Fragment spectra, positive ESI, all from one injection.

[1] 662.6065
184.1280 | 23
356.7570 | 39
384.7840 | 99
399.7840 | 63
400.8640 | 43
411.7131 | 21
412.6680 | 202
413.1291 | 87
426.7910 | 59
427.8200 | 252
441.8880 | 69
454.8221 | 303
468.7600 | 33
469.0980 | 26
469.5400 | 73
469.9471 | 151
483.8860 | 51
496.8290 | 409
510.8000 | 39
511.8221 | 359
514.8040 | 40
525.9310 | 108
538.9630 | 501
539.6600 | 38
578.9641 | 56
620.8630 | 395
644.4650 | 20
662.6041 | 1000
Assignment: Reads as inorganic or metal-containing ion. (p = 0.65). It comes off at 1928 s.

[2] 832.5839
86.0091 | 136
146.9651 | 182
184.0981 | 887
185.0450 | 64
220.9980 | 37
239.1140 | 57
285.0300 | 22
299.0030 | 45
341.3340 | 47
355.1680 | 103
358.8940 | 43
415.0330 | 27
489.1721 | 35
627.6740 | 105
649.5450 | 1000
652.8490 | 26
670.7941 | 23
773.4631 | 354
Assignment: Likely formula C46H84NO8P ([M+Na]+, ion C46H84NNaO8P+). Likely class: Glycerophospholipids. A better scan would help confirm this. (p = 0.89). It comes off at 1929 s.
Annotated peaks: m/z 355.1680 C25H23O2+

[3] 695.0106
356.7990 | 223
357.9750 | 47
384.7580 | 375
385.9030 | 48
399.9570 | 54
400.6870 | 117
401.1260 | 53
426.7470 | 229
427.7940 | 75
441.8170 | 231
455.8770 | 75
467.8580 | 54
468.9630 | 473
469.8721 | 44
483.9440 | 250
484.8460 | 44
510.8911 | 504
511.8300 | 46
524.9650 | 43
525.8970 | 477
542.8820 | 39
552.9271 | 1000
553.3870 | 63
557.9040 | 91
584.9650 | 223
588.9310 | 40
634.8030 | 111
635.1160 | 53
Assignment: Reads as inorganic or metal-containing ion. (p = 0.65). It comes off at 1929 s.

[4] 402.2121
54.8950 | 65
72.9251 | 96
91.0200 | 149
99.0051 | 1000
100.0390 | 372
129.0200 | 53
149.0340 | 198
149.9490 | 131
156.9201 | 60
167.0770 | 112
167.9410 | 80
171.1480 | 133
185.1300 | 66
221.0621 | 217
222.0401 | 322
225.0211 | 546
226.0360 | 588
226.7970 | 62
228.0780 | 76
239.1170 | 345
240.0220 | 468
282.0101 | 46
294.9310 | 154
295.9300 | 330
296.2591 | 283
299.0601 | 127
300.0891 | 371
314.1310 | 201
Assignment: Reads as siloxane background ion. A better scan would help confirm this. (p = 0.93). It comes off at 1929 s.

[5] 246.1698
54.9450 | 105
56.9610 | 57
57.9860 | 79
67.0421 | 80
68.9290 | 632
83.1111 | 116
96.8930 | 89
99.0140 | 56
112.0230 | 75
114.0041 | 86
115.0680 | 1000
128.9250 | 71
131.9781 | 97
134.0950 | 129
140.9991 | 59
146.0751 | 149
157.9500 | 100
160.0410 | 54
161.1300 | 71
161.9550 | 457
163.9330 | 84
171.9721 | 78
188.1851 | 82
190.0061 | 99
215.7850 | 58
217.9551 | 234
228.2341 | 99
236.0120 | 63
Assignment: Ion formula probably C12H24NO4+. Some main peaks are unassigned, so the spectrum may be mixed. It comes off at 1929 s.

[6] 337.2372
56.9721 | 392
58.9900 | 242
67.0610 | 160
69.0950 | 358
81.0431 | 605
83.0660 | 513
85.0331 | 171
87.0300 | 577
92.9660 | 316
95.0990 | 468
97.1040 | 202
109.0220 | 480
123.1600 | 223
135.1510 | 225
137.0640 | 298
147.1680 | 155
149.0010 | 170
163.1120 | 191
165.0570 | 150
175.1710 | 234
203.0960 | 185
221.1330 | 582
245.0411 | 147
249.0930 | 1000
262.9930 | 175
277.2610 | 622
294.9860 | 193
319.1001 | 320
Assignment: Ion formula probably C20H33O4+. Some main peaks are unassigned, so the spectrum may be mixed. It comes off at 1929 s.

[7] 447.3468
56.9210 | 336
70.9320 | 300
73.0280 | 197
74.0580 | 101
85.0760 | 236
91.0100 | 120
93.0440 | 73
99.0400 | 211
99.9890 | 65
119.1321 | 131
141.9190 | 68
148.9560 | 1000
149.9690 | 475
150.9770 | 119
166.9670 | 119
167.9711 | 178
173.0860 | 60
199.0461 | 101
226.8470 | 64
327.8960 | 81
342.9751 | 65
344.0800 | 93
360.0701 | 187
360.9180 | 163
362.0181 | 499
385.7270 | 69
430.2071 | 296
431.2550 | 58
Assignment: Ion formula probably C28H47O4+. Some main peaks are unassigned, so the spectrum may be mixed. It comes off at 1929 s.

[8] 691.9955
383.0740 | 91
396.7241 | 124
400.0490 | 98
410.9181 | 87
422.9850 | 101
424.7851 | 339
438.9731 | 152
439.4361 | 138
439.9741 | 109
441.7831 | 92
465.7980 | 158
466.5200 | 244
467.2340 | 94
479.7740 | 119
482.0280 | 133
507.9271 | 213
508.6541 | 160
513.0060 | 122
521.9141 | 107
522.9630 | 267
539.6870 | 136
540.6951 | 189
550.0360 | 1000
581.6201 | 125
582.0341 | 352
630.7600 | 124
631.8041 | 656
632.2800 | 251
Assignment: Reads as inorganic or metal-containing ion. (p = 0.65). It comes off at 1929 s.

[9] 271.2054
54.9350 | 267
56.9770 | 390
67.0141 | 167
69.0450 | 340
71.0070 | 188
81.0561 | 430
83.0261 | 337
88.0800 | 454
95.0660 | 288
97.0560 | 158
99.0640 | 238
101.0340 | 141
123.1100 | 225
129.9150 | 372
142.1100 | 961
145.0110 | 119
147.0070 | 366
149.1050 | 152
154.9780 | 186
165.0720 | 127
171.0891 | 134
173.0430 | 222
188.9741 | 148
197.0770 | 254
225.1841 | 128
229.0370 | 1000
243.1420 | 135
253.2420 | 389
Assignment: Formula: undetermined. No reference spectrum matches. It comes off at 1929 s.

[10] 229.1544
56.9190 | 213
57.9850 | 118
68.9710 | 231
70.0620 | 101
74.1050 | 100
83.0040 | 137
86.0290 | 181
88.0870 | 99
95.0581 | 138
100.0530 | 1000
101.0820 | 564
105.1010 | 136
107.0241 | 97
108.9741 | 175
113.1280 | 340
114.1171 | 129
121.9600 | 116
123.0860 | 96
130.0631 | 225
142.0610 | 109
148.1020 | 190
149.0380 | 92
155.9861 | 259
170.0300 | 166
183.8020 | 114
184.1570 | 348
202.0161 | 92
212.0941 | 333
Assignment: Ion formula probably C11H21N2O3+. A better scan would help confirm this. Some main peaks are unassigned, so the spectrum may be mixed. It comes off at 1929 s.

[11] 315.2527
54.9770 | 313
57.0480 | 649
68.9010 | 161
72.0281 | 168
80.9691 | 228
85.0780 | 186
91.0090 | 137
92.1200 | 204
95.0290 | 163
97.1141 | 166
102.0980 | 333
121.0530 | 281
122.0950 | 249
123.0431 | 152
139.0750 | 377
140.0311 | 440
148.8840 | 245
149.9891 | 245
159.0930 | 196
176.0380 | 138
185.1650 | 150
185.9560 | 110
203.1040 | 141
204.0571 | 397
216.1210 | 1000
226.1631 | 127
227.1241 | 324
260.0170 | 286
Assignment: The ion is C18H35O4+. A better scan would help confirm this. Some main peaks are unassigned, so the spectrum may be mixed. It comes off at 1929 s.

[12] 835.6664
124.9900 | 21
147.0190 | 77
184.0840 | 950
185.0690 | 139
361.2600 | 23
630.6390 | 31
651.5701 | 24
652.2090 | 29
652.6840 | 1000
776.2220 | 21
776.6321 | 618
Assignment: Likely formula C47H93N2O6P ([M+Na]+, ion C47H93N2NaO6P+). Likely class: Sphingolipids. A better scan would help confirm this. (p = 0.87). It comes off at 1930 s.
Annotated peaks: m/z 776.6321 C47H87NO5P+ (H6NNaO lost) | m/z 184.0840 C8H12N2O3+•

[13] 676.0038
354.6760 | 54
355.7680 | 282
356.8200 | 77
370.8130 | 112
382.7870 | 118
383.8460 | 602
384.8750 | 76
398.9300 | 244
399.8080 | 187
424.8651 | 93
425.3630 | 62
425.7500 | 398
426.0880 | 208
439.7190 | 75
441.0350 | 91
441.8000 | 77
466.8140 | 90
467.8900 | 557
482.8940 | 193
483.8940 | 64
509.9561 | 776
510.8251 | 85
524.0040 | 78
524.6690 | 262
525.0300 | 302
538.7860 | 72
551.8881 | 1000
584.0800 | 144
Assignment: Reads as inorganic or metal-containing ion. (p = 0.65). It comes off at 1930 s.

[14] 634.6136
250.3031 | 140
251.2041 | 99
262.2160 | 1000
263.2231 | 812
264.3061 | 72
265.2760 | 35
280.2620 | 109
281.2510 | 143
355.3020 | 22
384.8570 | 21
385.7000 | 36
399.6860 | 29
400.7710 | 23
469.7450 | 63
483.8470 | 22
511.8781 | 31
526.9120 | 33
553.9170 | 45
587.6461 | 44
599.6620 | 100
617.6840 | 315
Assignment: Ion formula probably C41H80NO3+. (p = 0.57). It comes off at 1930 s.
Annotated peaks: m/z 280.2620 C18H34NO+ | m/z 263.2231 C17H29NO+• | m/z 262.2160 C17H28NO+

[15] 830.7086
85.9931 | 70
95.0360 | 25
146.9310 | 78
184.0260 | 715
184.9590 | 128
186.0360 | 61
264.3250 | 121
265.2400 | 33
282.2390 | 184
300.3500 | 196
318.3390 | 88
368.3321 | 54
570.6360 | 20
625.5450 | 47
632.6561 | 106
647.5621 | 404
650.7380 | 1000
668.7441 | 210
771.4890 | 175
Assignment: The ion is C48H96NO9+. A better scan would help confirm this. Some main peaks are unassigned, so the spectrum may be mixed. It comes off at 1930 s.

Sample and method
Organism: Homo sapiens
Acquired on: Orbitrap Eclipse
Run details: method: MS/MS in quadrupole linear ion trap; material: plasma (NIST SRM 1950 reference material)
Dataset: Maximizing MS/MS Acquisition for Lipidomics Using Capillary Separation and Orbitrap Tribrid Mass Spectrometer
Keywords: lipidomics, nanoLC, tribrid instrument
